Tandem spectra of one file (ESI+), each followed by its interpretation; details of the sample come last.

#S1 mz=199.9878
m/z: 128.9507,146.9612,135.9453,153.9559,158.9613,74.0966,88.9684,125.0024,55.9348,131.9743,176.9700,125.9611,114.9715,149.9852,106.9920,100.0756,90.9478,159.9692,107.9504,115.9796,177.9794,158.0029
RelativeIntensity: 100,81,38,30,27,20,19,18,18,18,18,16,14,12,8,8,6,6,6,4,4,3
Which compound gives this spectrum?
Reads as inorganic or metal-containing ion. Retention 221 s.

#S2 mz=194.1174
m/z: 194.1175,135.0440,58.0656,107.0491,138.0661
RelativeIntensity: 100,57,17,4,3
assignment: C11H16NO2+ precursor,C8H7O2+ loss of C3H9N,C3H8N+ loss of C8H8O2,C7H7O+ loss of C4H9NO,-
Which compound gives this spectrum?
[M]+ of C11H16NO2; best candidate, uncertain: (4-carboxyphenyl)methyl-trimethylazanium, C[N+](C)(C)Cc1ccc(C(=O)O)cc1. Retention 220 s.
Possible structures for C11H16NO2 [M]+ (probability): (4-carboxyphenyl)methyl-trimethylazanium, C[N+](C)(C)Cc1ccc(C(=O)O)cc1: 0.57; (3-carboxyphenyl)methyl-trimethylazanium, C[N+](C)(C)Cc1cccc(C(=O)O)c1: 0.06; none of these: 0.37

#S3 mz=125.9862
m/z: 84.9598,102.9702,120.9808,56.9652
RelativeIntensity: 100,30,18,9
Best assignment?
Likely calcium adduct ion: CaC3H4NO2+. Retention 230 s.

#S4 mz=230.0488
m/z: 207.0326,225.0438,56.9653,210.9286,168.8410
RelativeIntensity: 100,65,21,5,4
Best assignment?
Reads as siloxane background ion. Retention 214 s.

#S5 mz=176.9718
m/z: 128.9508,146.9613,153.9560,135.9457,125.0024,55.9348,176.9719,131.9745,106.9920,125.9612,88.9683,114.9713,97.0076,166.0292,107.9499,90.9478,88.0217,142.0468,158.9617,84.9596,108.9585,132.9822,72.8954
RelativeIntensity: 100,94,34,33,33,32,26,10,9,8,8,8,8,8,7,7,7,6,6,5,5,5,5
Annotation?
Reads as inorganic or metal-containing ion. Retention 218 s.

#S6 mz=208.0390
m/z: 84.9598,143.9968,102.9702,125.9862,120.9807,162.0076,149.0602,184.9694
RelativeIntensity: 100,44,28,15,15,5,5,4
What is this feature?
Likely calcium adduct ion: CaC7H10N3O2+. Retention 219 s.

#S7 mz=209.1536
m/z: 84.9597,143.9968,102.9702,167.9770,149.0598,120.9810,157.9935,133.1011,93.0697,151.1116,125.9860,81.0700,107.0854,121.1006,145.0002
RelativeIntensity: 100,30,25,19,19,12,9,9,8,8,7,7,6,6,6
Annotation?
The ion is C13H21O2+. This scan alone may not settle the call. Much of the strong signal is not assigned to this ion. Retention 229 s.

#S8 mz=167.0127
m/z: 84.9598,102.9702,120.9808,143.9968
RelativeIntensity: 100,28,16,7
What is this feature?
Reads as inorganic or metal-containing ion. Retention 219 s.

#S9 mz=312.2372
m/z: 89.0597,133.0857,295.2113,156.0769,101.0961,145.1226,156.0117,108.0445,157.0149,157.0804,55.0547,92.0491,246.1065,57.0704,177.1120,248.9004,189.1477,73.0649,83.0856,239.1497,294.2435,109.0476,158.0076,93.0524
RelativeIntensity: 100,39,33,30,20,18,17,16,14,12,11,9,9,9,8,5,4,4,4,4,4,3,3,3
assignment: C4H9O2+,C6H13O3+ loss of C8H21NO3,C14H31O6+ loss of NH3,-,C6H13O+,C8H17O2+ loss of C6H17NO4,-,-,-,-,C4H7+,-,-,C4H9+,-,-,-,C4H9O+,C6H11+,C10H23O6+ loss of C4H11N,-,-,-,-
What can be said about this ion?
[M+NH4]+ of C14H30O6; best candidate, uncertain: 2-[2-[2-[2-(2-butoxyethoxy)ethoxy]ethoxy]ethoxy]ethanol, CCCCOCCOCCOCCOCCOCCO. Class: Organooxygen compounds. This scan alone may not settle the call. Retention 213 s.
Possible structures for C14H30O6 [M+NH4]+ (probability): 2-[2-[2-[2-(2-butoxyethoxy)ethoxy]ethoxy]ethoxy]ethanol, CCCCOCCOCCOCCOCCOCCO: 0.63; none of these: 0.37

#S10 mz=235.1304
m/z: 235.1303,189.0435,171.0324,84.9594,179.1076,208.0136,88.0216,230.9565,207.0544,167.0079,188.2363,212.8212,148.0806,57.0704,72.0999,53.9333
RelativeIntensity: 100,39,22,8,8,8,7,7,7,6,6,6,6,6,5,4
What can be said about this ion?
The ion is C12H20NaO3+. This ion alone may not settle the call. Retention 228 s.

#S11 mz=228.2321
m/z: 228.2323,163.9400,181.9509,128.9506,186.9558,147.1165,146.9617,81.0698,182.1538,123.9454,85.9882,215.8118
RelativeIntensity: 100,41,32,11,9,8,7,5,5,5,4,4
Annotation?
Reads as inorganic or metal-containing ion. Retention 225 s.

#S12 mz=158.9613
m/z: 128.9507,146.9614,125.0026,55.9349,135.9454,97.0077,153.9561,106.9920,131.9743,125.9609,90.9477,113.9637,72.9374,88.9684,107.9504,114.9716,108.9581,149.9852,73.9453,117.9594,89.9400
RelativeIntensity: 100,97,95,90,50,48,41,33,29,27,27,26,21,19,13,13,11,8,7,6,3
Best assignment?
Reads as inorganic or metal-containing ion. Retention 216 s.

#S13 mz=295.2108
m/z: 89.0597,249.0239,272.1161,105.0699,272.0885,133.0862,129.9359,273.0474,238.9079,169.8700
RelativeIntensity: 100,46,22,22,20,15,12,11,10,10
assignment: C4H9O2+,-,-,C8H9+ loss of C6H22O6,-,C6H13O3+ loss of C8H18O3,-,-,-,-
Which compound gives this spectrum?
C14H31O6+; most likely C14H30O6 as [M+H]+. No structure assigned. Retention 213 s.
Possible structures for C14H30O6 [M+H]+ (probability): 2-[2-[2-[2-(2-butoxyethoxy)ethoxy]ethoxy]ethoxy]ethanol, CCCCOCCOCCOCCOCCOCCO: 0.27; none of these: 0.73

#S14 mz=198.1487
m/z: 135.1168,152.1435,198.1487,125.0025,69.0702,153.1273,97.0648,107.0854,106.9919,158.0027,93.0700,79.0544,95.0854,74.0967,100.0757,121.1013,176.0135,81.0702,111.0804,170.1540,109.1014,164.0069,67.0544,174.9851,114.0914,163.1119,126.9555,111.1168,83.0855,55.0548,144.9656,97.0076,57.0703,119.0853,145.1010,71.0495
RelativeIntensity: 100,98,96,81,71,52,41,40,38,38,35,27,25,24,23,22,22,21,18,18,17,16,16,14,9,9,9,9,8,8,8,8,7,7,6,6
assignment: C10H15+ loss of CH5NO2,C10H18N+ loss of CH2O2,C11H20NO2+ precursor,-,C5H9+ loss of C6H11NO2,C10H17O+ loss of CH3NO,C6H9O+ loss of C5H11NO,C8H11+ loss of C3H9NO2,-,-,C7H9+ loss of C4H11NO2,C6H7+ loss of C5H13NO2,C7H11+ loss of C4H9NO2,C4H12N+ loss of C7H8O2,C5H10NO+ loss of C6H10O,C9H13+ loss of C2H7NO2,-,C6H9+ loss of C5H11NO2,C7H11O+ loss of C4H9NO,C10H20NO+ loss of CO,C8H13+ loss of C3H7NO2,-,C5H7+ loss of C6H13NO2,-,C6H12NO+ loss of C5H8O,C11H15O+ loss of H2O + NH3,-,C8H15+ loss of C3H5NO2,C6H11+ loss of C5H9NO2,C4H7+ loss of C7H13NO2,-,-,C4H9+ loss of C7H11NO2,C9H11+ loss of C2H9NO2,C11H13+ loss of 2 H2O + NH3,C4H7O+ loss of C7H13NO
What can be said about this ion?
Ion formula probably C11H20NO2+. Retention 213 s.

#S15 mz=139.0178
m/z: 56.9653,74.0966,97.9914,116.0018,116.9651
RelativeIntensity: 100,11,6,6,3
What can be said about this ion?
Reads as inorganic or metal-containing ion. Retention 221 s.

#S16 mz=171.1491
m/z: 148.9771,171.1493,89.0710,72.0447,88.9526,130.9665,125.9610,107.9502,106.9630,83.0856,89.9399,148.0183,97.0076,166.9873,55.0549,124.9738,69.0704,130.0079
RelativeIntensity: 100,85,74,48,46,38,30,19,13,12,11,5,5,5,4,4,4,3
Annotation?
Ion formula probably C9H19N2O+. Much of the strong signal is not assigned to this ion. Retention 217 s.

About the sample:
Organism: Homo sapiens
MS platform: Q Exactive
Preparation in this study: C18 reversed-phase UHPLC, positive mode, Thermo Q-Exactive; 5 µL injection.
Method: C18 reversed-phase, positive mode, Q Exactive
Time: 10:00
Project: SEED - - part 1 Jan 2018
Keywords: SEED, Human
